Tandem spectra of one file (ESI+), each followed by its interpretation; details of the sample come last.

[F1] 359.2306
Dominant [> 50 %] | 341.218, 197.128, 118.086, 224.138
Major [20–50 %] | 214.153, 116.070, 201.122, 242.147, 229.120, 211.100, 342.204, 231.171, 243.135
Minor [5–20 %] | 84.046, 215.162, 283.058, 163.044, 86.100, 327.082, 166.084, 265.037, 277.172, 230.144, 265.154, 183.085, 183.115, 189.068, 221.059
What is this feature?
Best ion formula, uncertain: C16H31N4O5+. Elutes at 128 s.
Fragment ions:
116.070: C5H10NO2+
118.086: C5H12NO2+
197.128: C10H17N2O2+
201.122: C9H17N2O3+
214.153: C10H20N3O2+
224.138: C11H18N3O2+
229.120: C13H15N3O+•
231.171: C14H21N3+•
243.135: C14H17N3O+•
265.154: C14H21N2O3+ (loss of C2H10N2O2)
341.218: C16H29N4O4+ (loss of H2O)

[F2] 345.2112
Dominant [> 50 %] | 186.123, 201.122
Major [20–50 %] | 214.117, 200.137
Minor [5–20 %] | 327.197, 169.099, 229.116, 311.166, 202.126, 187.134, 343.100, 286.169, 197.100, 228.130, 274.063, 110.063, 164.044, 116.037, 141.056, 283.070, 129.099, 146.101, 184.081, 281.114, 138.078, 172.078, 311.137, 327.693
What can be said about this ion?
Best ion formula, uncertain: C15H29N4O5+. This scan alone may not settle the call. Elutes at 129 s.
Fragment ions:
186.123: C8H16N3O2+
187.134: C13H17N+•
201.122: C9H17N2O3+
214.117: C9H16N3O3+

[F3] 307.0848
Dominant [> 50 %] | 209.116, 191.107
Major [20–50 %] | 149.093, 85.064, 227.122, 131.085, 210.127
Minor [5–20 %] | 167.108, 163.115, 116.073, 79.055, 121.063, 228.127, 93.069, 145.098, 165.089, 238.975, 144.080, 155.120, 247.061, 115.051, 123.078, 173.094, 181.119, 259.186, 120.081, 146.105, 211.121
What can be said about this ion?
Precursor loses C2H4O2 to 247.061. Small ions: 144.080 C10H10N+, 131.085 C10H11+, 120.081 C8H10N+, 93.069 C7H9+, 79.055 C6H7+. Formula: undetermined. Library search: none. Elutes at 130 s.

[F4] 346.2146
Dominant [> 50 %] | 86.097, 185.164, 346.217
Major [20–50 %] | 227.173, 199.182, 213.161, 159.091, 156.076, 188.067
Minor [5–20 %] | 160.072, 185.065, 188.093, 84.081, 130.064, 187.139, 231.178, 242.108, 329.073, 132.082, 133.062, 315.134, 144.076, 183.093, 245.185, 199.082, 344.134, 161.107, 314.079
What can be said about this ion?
Small ions: 156.076 C6H10N3O2+, 130.064 C9H8N+, 84.081 C5H10N+. Often a marker: 84.081 (lysine or pipecolate immonium); isomers are possible. Formula: undetermined. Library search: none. Elutes at 150 s.

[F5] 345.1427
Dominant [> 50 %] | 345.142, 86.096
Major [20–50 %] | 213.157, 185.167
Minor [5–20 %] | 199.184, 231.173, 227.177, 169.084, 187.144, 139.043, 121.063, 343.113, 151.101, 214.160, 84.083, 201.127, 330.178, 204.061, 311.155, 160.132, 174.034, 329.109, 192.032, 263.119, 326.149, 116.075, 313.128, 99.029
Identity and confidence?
Best ion formula, uncertain: C16H22N2NaO5+. Another ion of the same compound would help confirm this. Elutes at 151 s.

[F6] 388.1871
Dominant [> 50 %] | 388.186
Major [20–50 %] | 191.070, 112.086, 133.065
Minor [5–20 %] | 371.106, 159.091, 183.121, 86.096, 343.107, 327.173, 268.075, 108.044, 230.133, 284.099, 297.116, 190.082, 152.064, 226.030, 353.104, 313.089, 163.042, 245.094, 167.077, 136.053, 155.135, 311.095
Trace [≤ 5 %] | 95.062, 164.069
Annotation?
Best ion formula, uncertain: C20H26N3O5+. Elutes at 160 s.

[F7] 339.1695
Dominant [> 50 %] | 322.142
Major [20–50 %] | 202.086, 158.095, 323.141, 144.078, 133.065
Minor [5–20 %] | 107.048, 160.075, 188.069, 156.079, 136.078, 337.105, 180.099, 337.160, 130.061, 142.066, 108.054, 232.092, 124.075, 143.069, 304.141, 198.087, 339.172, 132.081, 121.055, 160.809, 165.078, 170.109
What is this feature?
Best ion formula, uncertain: C20H23N2O3+. This scan alone may not settle the call. Elutes at 161 s.
Fragment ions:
124.075: C7H10NO+
132.081: C9H10N+
133.065: C9H9O+
143.069: C7H11O3+
156.079: C11H10N+
158.095: C11H12N+
160.075: C10H10NO+
188.069: C11H10NO2+
202.086: C12H12NO2+
322.142: C20H20NO3+ (loss of NH3)
339.172: precursor

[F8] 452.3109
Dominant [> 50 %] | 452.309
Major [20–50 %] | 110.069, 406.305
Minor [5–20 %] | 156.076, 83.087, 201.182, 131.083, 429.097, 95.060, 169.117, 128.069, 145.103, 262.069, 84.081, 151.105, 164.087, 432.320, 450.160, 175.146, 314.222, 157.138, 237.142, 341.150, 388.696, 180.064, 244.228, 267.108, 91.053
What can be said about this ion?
Best ion formula, uncertain: C24H42N3O5+. This scan alone may not settle the call. Elutes at 175 s.
